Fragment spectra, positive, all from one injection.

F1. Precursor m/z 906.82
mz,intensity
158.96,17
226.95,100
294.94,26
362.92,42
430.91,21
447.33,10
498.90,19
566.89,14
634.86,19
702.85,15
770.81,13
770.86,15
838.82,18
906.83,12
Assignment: Likely salt cluster ion: C13H13O26Na14+. A better scan would help confirm this. Retention 20.0 min.

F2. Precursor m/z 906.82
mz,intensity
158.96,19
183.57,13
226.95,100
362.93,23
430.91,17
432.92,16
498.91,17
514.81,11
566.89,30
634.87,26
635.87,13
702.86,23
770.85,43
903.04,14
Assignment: Likely salt cluster ion: C13H13O26Na14+. A better scan would help confirm this. Retention 20.0 min.

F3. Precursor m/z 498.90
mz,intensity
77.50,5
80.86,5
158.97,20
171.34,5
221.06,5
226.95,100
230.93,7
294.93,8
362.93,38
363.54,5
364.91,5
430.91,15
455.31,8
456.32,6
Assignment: Likely inorganic or metal-containing ion. A better scan would help confirm this. Retention 20.0 min.

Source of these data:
Mass spectrometer: maXis
Run type: blank
Title: Lichen isolates
Repository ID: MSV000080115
